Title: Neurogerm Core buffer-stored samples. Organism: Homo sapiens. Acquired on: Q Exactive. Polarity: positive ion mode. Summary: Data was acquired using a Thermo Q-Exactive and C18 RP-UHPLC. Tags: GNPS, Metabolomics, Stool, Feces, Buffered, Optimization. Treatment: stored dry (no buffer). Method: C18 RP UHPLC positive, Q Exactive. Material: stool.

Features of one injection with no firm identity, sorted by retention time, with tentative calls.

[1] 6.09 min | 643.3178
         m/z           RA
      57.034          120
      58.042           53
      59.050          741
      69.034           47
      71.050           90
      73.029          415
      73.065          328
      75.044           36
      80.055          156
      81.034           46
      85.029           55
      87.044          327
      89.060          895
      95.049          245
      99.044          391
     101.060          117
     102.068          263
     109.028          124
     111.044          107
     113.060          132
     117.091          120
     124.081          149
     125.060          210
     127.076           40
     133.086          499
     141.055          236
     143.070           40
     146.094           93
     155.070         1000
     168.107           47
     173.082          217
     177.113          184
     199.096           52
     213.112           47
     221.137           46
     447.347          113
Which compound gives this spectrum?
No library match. Tentative formulas, best first: C28H51O16+ 0.64. Top candidate: [M+H]+ of C28H50O16. Under C28H51O16+: main product ions: 221.137 C10H21O5+, 213.112 C11H17O4+, 199.096 C10H15O4+, 177.113 C8H17O4+, 173.082 C8H13O4+, 155.070 C8H11O3+, 143.070 C7H11O3+, 141.055 C7H9O3+, 133.086 C6H13O3+, 125.060 C7H9O2+, 117.091 C6H13O2+, 113.060 C6H9O2+, 111.044 C6H7O2+, 109.028 C6H5O2+, 101.060 C5H9O2+, 99.044 C5H7O2+, 95.049 C6H7O+, 89.060 C4H9O2+, 87.044 C4H7O2+, 85.029 C4H5O2+, 81.034 C5H5O+, 73.065 C4H9O+, 73.029 C3H5O2+, 71.050 C4H7O+, 69.034 C4H5O+, 59.050 C3H7O+, 57.034 C3H5O+.

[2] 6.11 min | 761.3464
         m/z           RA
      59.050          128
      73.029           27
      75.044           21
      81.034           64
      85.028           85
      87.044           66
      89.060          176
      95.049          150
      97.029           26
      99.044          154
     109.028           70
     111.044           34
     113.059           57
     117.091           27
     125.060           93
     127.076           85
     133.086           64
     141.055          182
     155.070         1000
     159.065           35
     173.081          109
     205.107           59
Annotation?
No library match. No confident formula. By mass alone: 155.070 C8H11O3+, 141.055 C7H9O3+, 133.086 C6H13O3+, 127.076 C7H11O2+, 125.060 C7H9O2+, 109.028 C6H5O2+, 99.044 C5H7O2+, 95.049 C6H7O+, 89.060 C4H9O2+, 87.044 C4H7O2+, 85.028 C4H5O2+, 81.034 C5H5O+, 59.050 C3H7O+. Often a marker: 89.060 (polyethylene glycol unit); isomers are possible.

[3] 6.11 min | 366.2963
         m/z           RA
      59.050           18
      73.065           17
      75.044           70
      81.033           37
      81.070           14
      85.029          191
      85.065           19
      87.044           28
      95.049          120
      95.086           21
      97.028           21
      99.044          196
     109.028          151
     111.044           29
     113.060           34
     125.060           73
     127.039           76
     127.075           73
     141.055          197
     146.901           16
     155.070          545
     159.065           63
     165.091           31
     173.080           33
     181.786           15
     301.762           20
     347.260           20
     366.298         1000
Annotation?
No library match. No confident formula. By mass alone: 155.070 C8H11O3+, 141.055 C7H9O3+, 127.039 C6H7O3+, 125.060 C7H9O2+, 113.060 C6H9O2+, 109.028 C6H5O2+, 99.044 C5H7O2+, 95.049 C6H7O+, 87.044 C4H7O2+, 85.029 C4H5O2+, 81.033 C5H5O+, 75.044 C3H7O2+.
